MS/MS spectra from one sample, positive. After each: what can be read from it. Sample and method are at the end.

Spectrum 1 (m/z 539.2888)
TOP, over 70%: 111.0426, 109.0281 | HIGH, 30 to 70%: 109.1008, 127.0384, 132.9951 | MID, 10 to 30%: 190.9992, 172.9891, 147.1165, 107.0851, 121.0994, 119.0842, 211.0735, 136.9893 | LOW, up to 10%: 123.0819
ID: Low-mass fragments fit 127.0384 C6H7O3+, 109.1008 C8H13+, 109.0281 C6H5O2+. Tentative formulas, best first: C26H43N4O6S+ 0.17. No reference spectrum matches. Eluted at 726 s.

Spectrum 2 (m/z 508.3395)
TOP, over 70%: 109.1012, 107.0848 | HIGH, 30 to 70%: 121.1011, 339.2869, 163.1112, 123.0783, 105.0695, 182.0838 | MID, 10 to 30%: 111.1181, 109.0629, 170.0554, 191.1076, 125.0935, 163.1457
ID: Low-mass fragments fit 163.1112 C11H15O+, 109.1012 C8H13+, 107.0848 C8H11+. No confident formula. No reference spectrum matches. Eluted at 738 s.

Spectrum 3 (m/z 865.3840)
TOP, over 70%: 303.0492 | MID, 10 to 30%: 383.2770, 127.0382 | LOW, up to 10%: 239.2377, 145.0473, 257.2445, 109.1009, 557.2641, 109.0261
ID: Ion formula probably C43H61O18+. Eluted at 741 s.

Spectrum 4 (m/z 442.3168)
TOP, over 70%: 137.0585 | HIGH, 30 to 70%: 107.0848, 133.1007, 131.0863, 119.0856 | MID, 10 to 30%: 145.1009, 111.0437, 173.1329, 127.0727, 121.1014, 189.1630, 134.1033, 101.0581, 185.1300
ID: Low-mass fragments fit 145.1009 C11H13+, 111.0437 C6H7O2+, 107.0848 C8H11+. No confident formula. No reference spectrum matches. Eluted at 724 s.

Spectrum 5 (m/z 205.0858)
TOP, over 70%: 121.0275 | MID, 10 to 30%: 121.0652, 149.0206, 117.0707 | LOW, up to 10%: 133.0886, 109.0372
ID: Ion formula probably C12H13O3+. A better scan would help confirm this. Eluted at 728 s.

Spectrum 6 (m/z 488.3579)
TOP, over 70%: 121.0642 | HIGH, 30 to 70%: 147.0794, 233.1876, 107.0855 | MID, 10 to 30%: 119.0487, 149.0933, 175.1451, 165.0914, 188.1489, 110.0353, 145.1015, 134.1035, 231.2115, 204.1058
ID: Low-mass fragments fit 121.0642 C8H9O+, 107.0855 C8H11+. No confident formula. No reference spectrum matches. Eluted at 713 s.

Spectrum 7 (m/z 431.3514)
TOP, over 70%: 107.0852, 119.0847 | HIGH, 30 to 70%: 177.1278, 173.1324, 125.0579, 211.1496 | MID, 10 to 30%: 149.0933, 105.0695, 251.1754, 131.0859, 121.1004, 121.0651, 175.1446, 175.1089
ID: Ion formula probably C28H47O3+. Eluted at 740 s.

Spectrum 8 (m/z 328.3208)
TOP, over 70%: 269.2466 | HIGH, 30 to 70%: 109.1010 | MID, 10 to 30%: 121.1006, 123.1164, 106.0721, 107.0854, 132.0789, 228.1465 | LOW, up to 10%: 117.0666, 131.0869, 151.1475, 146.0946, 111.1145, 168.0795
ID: Mass differences fit C3H9N to 269.2466. Ion formula probably C20H42NO2+. Eluted at 707 s.

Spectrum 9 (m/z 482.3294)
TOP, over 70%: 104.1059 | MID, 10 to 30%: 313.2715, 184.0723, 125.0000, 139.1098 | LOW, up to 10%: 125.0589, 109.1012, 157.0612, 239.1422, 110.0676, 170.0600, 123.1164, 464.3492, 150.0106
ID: Low-mass fragments fit 125.0589 C7H9O2+, 109.1012 C8H13+, 104.1059 C5H14NO+. No confident formula. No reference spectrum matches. Eluted at 723 s.

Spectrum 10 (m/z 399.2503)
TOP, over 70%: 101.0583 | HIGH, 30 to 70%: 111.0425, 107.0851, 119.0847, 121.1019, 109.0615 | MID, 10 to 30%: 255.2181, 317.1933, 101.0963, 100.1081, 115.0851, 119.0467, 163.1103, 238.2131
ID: Low-mass fragments fit 119.0847 C9H11+, 107.0851 C8H11+. No confident formula. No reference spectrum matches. Eluted at 710 s.

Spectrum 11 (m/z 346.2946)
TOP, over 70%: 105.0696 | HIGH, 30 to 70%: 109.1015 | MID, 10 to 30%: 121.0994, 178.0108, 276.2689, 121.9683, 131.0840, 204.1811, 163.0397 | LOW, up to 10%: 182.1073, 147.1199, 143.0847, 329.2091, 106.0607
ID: Low-mass fragments fit 143.0847 C11H11+, 105.0696 C8H9+. No confident formula. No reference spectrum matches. Eluted at 718 s.

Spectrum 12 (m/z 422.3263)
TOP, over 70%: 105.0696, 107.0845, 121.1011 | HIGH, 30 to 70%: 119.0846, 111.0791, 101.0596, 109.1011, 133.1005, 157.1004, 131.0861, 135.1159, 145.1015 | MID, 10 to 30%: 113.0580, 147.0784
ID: Ion formula probably C25H44NO4+. Eluted at 719 s.

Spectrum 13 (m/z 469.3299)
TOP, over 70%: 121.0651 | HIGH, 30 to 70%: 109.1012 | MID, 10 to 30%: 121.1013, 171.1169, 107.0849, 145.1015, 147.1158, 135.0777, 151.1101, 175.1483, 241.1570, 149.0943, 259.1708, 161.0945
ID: C30H45O4+; most likely C30H44O4 as [M+H]+. No structure assigned. Eluted at 721 s.
Ranked candidates for C30H44O4 [M+H]+: 0.13 CC1(C(=O)O)CCC2(C)CCC3(C)C(=C2C1)CC(=O)C1C2(C)CCC(=O)C(C)(C)C2CCC13C; 0.87 other

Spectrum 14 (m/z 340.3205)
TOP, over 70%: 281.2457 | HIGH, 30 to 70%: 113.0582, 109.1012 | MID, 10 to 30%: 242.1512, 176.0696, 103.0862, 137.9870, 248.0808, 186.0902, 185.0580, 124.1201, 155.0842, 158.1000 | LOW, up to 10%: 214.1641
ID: Mass differences fit C3H9N to 281.2457. Ion formula probably C21H42NO2+. Eluted at 718 s.

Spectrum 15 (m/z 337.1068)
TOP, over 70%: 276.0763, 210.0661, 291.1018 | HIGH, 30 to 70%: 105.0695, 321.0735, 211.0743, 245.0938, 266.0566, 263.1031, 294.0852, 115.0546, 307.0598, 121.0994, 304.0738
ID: Mass differences fit CH2O2 to 291.1018. Ion formula probably C20H17O5+. Eluted at 719 s.

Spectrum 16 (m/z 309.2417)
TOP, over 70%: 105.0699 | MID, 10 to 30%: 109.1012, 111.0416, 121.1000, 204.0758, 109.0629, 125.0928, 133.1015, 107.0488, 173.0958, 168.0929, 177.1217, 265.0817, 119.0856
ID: C19H33O3+; most likely C19H32O3 as [M+H]+. No structure assigned. Eluted at 717 s.

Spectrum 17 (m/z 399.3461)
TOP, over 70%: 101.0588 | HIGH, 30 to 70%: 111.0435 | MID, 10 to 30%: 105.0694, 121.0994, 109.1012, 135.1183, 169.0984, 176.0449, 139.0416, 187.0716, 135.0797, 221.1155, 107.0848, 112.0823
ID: C24H47O4+; most likely C24H46O4 as [M+H]+. No structure assigned. Class: Fatty Acyls. Eluted at 736 s.

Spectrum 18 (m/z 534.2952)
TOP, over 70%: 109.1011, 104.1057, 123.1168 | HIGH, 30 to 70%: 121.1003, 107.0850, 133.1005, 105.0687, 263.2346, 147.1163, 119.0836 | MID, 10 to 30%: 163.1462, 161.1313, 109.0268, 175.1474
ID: Low-mass fragments fit 123.1168 C9H15+, 109.1011 C8H13+, 107.0850 C8H11+. No confident formula. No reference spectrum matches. Eluted at 712 s.

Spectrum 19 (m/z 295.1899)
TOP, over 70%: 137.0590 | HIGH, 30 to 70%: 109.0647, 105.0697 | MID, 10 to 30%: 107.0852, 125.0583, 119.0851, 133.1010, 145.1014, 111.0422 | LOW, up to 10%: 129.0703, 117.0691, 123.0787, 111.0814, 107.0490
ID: C17H27O4+; most likely C17H26O4 as [M+H]+. No structure assigned. Eluted at 725 s.

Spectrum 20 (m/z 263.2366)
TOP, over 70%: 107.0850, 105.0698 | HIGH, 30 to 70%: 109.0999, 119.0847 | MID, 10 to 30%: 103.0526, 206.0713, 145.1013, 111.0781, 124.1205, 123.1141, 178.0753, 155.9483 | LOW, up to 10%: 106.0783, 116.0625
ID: Ion formula probably C18H31O+. Eluted at 727 s.

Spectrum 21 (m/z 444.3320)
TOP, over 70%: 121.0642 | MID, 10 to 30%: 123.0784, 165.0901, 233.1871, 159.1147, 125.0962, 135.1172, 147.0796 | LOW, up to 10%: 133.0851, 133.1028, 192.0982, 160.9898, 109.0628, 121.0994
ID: Low-mass fragments fit 121.0642 C8H9O+. No confident formula. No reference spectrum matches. Eluted at 713 s.

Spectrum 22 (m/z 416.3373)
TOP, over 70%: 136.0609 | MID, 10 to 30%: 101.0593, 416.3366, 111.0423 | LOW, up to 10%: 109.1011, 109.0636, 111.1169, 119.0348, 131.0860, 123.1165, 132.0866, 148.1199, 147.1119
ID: Low-mass fragments fit 136.0609 C5H6N5+, 109.1011 C8H13+, 101.0593 C5H9O2+. Tentative formulas, best first: C24H42N5O+ 0.08. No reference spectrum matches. Eluted at 735 s.

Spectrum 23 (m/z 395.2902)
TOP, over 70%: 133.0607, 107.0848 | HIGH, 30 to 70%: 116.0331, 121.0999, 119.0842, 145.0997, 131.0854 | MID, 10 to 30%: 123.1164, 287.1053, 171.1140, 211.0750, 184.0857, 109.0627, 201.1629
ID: Low-mass fragments fit 131.0854 C10H11+, 116.0331 C4H6NO3+, 107.0848 C8H11+. Tentative formulas, best first: C22H39N2O4+ 0.16. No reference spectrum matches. Eluted at 720 s.

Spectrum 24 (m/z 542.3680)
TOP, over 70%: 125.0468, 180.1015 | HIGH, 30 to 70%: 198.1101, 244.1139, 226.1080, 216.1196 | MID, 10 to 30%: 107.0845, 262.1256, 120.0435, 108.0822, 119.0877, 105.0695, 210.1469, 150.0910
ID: Low-mass fragments fit 150.0910 C9H12NO+, 107.0845 C8H11+, 105.0695 C8H9+. No confident formula. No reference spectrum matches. Eluted at 706 s.

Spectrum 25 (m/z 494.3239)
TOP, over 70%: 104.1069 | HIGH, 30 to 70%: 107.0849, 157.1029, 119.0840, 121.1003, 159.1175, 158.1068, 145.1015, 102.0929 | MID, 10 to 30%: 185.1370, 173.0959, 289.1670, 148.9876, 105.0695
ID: Low-mass fragments fit 107.0849 C8H11+, 105.0695 C8H9+, 104.1069 C5H14NO+. No confident formula. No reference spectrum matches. Eluted at 735 s.

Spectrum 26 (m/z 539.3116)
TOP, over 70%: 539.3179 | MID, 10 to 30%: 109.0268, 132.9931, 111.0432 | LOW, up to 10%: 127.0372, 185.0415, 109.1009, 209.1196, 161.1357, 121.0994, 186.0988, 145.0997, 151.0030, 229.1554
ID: Low-mass fragments fit 111.0432 C6H7O2+, 109.1009 C8H13+. No confident formula. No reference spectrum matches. Eluted at 728 s.

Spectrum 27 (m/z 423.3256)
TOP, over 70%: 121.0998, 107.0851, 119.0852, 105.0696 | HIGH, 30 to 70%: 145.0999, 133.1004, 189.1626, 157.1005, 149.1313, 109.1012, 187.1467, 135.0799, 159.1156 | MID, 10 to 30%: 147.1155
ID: Low-mass fragments fit 119.0852 C9H11+, 107.0851 C8H11+, 105.0696 C8H9+. No confident formula. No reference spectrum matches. Eluted at 727 s.

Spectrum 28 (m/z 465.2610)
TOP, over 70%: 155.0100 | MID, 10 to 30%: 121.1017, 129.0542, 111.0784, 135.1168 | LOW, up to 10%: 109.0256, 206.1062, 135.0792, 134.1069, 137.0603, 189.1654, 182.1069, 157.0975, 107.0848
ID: Low-mass fragments fit 129.0542 C6H9O3+, 107.0848 C8H11+. No confident formula. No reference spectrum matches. Eluted at 721 s.

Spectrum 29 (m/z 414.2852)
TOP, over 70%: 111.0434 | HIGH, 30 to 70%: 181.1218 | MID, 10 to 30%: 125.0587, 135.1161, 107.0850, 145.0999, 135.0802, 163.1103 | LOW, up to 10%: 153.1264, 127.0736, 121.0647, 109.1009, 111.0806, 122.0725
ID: Low-mass fragments fit 135.1161 C10H15+, 125.0587 C7H9O2+, 111.0434 C6H7O2+. Tentative formulas, best first: C22H40NO6+ 0.11. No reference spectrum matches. Eluted at 730 s.

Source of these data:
Species: Oldenlandia diffusa
Mass spectrometer: 6545 Q-TOF LC/MS
Preparation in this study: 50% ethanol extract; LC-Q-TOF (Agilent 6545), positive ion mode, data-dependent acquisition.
Study design: Herbal medicine extract of Oldenlandia diffusa (BHSSC) was prepared with 50% ethanol and profiled by LC-Q-TOF in positive ion mode. Five replicate data-dependent acquisition runs are provided with no comparison groups.
Run details: extract: 50% ethanol; material: herbal medicine (traditional Chinese medicine) extract
Data set: TCM BHSSC 50% EtOH extract Positive ion data
